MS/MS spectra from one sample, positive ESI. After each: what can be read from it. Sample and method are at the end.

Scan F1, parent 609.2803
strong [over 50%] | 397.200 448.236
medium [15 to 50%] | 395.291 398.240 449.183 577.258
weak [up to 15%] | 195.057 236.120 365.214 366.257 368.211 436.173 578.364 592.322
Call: [M+H]+ of C33H40N2O9; a weak lead is Reserpine, COC(=O)C1C2CC3c4[nH]c5cc(OC)ccc5c4CCN3CC2CC(OC(=O)c2cc(OC)c(OC)c(OC)c2)C1OC or something close to it. This scan alone may not settle the call. Retention 29.6 min. Energy setting: 35.
Structure candidates for C33H40N2O9 [M+H]+, most likely first: Reserpine, COC(=O)C1C2CC3c4[nH]c5cc(OC)ccc5c4CCN3CC2CC(OC(=O)c2cc(OC)c(OC)c(OC)c2)C1OC (0.40); Methoserpidine, COC(=O)C1C2CC3c4[nH]c5ccc(OC)cc5c4CCN3CC2CC(OC(=O)c2cc(OC)c(OC)c(OC)c2)C1OC (0.11); none of these (0.49)
Annotated peaks: 577.258 = C32H37N2O8+; 436.173 = C25H26NO6+; 195.057 = C12H7N2O+

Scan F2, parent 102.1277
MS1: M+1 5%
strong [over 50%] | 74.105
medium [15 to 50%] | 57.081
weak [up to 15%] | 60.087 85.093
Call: Ion formula probably C6H16N+. Much of the strong signal is not assigned to this ion. Retention 29.7 min. Energy setting: 35.

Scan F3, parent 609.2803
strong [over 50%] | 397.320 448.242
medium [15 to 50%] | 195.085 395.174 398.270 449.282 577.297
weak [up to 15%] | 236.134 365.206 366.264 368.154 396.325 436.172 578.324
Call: Ion formula probably C33H41N2O9+. This scan alone may not settle the call. Retention 29.7 min. Energy setting: 35.

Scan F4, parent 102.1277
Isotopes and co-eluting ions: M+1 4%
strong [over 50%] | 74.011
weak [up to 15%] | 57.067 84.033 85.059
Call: Ion formula probably C6H16N+. This scan alone may not settle the call. Much of the strong signal is not assigned to this ion. Retention 29.7 min. Energy setting: 35.

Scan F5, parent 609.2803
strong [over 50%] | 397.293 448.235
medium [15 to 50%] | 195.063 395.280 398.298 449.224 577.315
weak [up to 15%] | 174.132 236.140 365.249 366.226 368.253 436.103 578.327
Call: [M+H]+ of C33H40N2O9; probably Reserpine, COC(=O)C1C2CC3c4[nH]c5cc(OC)ccc5c4CCN3CC2CC(OC(=O)c2cc(OC)c(OC)c(OC)c2)C1OC or a near isomer. This scan alone may not settle the call. Retention 29.7 min. Energy setting: 35.
Structure candidates for C33H40N2O9 [M+H]+, most likely first: Reserpine, COC(=O)C1C2CC3c4[nH]c5cc(OC)ccc5c4CCN3CC2CC(OC(=O)c2cc(OC)c(OC)c(OC)c2)C1OC (0.40); Methoserpidine, COC(=O)C1C2CC3c4[nH]c5ccc(OC)cc5c4CCN3CC2CC(OC(=O)c2cc(OC)c(OC)c(OC)c2)C1OC (0.16); none of these (0.44)
Annotated peaks: 448.235 = C24H34NO7+; 436.103 = C23H18NO8+; 397.293 = C30H37+; 366.226 = C20H32NO5+; 365.249 = C25H33O2+; 195.063 = C10H11O4+

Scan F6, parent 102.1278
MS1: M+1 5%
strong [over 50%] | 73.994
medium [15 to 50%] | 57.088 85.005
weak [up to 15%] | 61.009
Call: Ion formula probably C6H16N+. Much of the strong signal is not assigned to this ion. Retention 29.7 min. Energy setting: 35.

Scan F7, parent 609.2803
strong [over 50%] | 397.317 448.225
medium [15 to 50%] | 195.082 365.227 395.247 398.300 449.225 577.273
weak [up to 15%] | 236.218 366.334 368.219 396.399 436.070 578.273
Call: [M+H]+ of C33H40N2O9; a weak lead is Methoserpidine, COC(=O)C1C2CC3c4[nH]c5ccc(OC)cc5c4CCN3CC2CC(OC(=O)c2cc(OC)c(OC)c(OC)c2)C1OC or something close to it. This scan alone may not settle the call. Retention 29.7 min. Energy setting: 35.
Structure candidates for C33H40N2O9 [M+H]+, most likely first: Reserpine, COC(=O)C1C2CC3c4[nH]c5cc(OC)ccc5c4CCN3CC2CC(OC(=O)c2cc(OC)c(OC)c(OC)c2)C1OC (0.30); Methoserpidine, COC(=O)C1C2CC3c4[nH]c5ccc(OC)cc5c4CCN3CC2CC(OC(=O)c2cc(OC)c(OC)c(OC)c2)C1OC (0.15); none of these (0.55)
Annotated peaks: 448.225 = C31H30NO2+; 395.247 = C28H31N2+; 195.082 = C14H11O+

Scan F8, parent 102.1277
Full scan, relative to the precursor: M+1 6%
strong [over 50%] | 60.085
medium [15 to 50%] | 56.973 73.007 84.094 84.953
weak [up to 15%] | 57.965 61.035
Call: Ion formula probably C6H16N+. Much of the strong signal is not assigned to this ion. Retention 29.7 min. Energy setting: 35.

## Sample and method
Organism listed for the study: Cucurbita maxima
Instrument: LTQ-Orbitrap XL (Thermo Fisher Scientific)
Sample metadata: treatment: boiled; isolate: KDRI2022_SE67_CM0001; organism: Cucurbita maxima; tissue: fruit
Dataset: LC-MS analysis of boiled squash
